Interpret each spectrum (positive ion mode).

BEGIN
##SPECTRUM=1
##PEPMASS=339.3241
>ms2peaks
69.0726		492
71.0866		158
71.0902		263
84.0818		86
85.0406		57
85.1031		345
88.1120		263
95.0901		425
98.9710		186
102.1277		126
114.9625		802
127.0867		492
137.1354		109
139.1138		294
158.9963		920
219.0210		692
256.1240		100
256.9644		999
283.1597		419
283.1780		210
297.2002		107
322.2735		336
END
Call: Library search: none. No formula scored well. By mass alone: 102.1277 C6H16N+, 88.1120 C5H14N+. RT 4.9 min.

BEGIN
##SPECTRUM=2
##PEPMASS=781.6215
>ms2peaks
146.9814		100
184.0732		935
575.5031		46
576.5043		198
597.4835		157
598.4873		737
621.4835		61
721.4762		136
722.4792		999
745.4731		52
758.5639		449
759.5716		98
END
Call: The ion is C45H86N2O6P+. RT 6.4 min.

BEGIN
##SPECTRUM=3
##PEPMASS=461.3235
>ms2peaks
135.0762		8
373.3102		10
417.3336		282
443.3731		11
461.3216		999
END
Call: Best ion formula, uncertain: C26H46NaO5+. This ion alone may not settle the call. (p = 0.69). RT 4.0 min.
Assigned peaks: m/z 417.3336 C25H46NaO3+; m/z 461.3216 C26H46NaO5+ (precursor)

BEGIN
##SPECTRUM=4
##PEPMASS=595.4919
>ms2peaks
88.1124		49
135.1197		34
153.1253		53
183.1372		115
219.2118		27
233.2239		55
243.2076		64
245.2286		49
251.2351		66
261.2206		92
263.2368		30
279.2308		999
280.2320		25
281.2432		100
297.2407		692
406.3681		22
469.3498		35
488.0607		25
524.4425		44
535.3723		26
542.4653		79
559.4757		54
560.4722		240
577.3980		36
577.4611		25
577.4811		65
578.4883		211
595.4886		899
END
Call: Best ion formula, uncertain: C36H67O6+. The call may need more than this one scan. (p = 0.51). RT 3.9 min.
Assigned peaks: m/z 183.1372 C11H19O2+; m/z 261.2206 C18H29O+; m/z 279.2308 C18H31O2+; m/z 297.2407 C18H33O3+; m/z 577.4811 C36H65O5+; m/z 578.4883 C36H66O5+•; m/z 595.4886 C36H67O6+ (precursor)

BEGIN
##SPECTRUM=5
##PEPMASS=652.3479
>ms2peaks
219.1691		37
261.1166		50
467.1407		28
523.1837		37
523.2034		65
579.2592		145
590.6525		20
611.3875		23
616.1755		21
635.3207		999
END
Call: Best ion formula, uncertain: C34H56NO7P2+. RT 3.8 min.

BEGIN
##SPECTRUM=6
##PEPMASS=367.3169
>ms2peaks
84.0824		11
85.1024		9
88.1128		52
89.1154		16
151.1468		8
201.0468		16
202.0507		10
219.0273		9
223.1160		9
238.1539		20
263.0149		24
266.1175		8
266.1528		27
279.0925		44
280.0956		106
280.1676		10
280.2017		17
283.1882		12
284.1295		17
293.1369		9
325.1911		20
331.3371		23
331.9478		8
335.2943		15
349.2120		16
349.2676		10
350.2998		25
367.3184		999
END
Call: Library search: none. No formula scored well. By mass alone: 88.1128 C5H14N+. RT 4.3 min.

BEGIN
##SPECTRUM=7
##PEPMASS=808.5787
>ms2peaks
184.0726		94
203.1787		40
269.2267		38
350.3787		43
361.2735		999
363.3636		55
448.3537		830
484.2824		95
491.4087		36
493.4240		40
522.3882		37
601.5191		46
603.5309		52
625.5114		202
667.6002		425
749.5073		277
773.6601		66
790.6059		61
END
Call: Probably PC 38:5, C46H82NO8P, as [M+H]+. (p = 0.71). RT 8.4 min.
Assigned peaks: m/z 184.0726 C5H15NO4P+; m/z 203.1787 C15H23+; m/z 350.3787 C24H48N+; m/z 361.2735 C23H37O3+; m/z 363.3636 C25H47O+; m/z 448.3537 C24H51NO4P+; m/z 484.2824 C25H43NO6P+; m/z 601.5191 C39H69O4+; m/z 603.5309 C39H71O4+; m/z 667.6002 C45H79O3+; m/z 749.5073 C43H74O8P+

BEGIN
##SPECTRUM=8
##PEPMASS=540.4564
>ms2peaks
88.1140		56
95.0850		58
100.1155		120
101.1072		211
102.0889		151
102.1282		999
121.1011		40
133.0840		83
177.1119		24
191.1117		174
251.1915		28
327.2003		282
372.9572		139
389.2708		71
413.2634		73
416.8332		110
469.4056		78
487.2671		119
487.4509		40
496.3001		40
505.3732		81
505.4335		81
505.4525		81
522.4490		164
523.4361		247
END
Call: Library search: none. No formula scored well. Neutral losses: H2O to 522.4490. By mass alone: 102.1282 C6H16N+, 101.1072 C5H13N2+, 95.0850 C7H11+. RT 4.0 min.

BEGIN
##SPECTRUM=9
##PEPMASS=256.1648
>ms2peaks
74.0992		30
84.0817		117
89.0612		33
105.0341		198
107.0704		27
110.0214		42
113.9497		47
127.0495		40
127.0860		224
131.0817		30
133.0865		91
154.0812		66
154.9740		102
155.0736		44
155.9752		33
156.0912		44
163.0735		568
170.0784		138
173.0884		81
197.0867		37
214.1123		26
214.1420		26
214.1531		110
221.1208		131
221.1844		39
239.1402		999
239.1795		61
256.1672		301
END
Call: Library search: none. Tentative formulas, best first: C12H22N3O3+ (43% of fragment height). The first would be C12H21N3O3 as [M+H]+. Assuming C12H22N3O3+: fragments: 239.1402 C12H19N2O3+, 127.0860 C6H11N2O+, 105.0341 C7H5O+, 84.0817 C5H10N+. RT 5.0 min.

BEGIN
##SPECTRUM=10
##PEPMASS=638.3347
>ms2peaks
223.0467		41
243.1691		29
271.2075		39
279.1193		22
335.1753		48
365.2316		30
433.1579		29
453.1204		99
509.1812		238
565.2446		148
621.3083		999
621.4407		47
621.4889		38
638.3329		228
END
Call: Best ion formula, uncertain: C33H54NO7P2+. (p = 0.59). RT 5.8 min.
Assigned peaks: m/z 453.1204 C21H27O7P2+; m/z 565.2446 C29H43O7P2+; m/z 621.3083 C33H51O7P2+; m/z 638.3329 C33H54NO7P2+ (precursor)
Ranked candidates for C33H50O7P2 [M+NH4]+: CC(C)(C)c1ccc(OP2OCC3(CO2)COP(=O)(Oc2ccc(C(C)(C)C)cc2C(C)(C)C)OC3)c(C(C)(C)C)c1, p=22%; other, p=78%

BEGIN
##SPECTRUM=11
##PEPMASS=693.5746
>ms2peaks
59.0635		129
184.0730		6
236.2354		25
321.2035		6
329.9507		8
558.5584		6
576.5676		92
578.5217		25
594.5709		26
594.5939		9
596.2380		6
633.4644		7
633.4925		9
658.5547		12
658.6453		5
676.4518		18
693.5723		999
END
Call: The ion is C41H77N2O6+. This ion alone may not settle the call. RT 8.0 min.

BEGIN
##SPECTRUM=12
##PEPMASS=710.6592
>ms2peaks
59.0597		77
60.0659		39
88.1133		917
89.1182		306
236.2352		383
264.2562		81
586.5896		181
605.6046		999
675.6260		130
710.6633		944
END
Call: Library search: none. No formula scored well. Neutral losses: H2O + NH3 to 675.6260. By mass alone: 59.0597 C2H7N2+. RT 8.5 min.

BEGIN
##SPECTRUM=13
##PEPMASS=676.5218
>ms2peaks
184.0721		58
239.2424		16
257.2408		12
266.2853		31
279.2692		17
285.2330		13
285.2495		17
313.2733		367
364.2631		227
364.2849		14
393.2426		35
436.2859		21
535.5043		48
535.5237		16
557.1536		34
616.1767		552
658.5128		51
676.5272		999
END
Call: The ion is C37H75NO7P+. Likely class: Glycerophospholipids. (p = 0.96). RT 7.1 min.
Assigned peaks: m/z 184.0721 C5H15NO4P+; m/z 266.2853 C18H36N+; m/z 313.2733 C19H37O3+; m/z 658.5128 C37H73NO6P+; m/z 676.5272 C37H75NO7P+ (precursor)

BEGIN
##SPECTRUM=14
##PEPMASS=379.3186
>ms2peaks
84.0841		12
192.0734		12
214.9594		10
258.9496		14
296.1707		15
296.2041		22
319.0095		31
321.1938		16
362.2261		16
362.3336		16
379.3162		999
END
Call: Best ion formula, uncertain: C22H44NaO3+. This ion alone may not settle the call. RT 4.9 min.

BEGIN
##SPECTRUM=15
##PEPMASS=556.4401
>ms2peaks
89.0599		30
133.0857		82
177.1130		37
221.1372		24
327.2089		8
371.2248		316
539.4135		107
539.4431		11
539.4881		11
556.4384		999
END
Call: The ion is C28H62NO9+. RT 8.4 min.

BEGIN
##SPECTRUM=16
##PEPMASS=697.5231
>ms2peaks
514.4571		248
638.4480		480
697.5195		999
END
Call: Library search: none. Tentative formulas, best first: C37H75N2NaO6P+ (94% of fragment height). RT 5.2 min.

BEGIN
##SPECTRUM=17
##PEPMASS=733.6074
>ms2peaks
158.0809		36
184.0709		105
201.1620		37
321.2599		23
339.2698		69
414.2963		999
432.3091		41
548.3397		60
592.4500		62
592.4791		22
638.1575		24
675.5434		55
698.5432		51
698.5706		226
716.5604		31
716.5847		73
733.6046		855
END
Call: Best ion formula, uncertain: C44H81N2O6+. (p = 0.52). RT 5.1 min.
Assigned peaks: m/z 339.2698 C24H35O+; m/z 432.3091 C26H42NO4+; m/z 698.5706 C44H76NO5+; m/z 716.5847 C44H78NO6+; m/z 733.6046 C44H81N2O6+ (precursor)
Ranked candidates for C44H77NO6 [M+NH4]+: CCCCCCCCCCCCCCCCCC(=O)OC1CCC2(C)C(CCC3C2CC(O)C2(C)C(C(C)CCC(=O)NCC(=O)O)CCC32)C1, p=12%; CCCCCCCCCCCCCCCC(=O)OC1CCC2(C)C(C1)CC(O)C1C2CCC2(C)C(C(C)CCC(=O)NCCCC(=O)O)CCC12 (in silico), p=5%; other, p=83%

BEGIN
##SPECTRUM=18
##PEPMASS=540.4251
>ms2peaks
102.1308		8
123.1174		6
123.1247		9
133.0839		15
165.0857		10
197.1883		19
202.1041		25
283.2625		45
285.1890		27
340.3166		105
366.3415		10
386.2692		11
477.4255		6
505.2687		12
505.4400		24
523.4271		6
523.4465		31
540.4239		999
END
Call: Best ion formula, uncertain: C31H58NO6+. RT 3.8 min.

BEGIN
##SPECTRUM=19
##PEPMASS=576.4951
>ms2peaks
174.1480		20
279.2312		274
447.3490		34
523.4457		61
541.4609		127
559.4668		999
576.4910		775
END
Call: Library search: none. Tentative formulas, best first: C34H67NNaO4+ (66% of fragment height). Neutral losses: H2O + NH3 to 541.4609. RT 4.0 min.

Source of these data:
Source: Homo sapiens
Material: postmortem serum
Clinical group: Sudden Infant Death Syndrome
Method: positive mode
Title: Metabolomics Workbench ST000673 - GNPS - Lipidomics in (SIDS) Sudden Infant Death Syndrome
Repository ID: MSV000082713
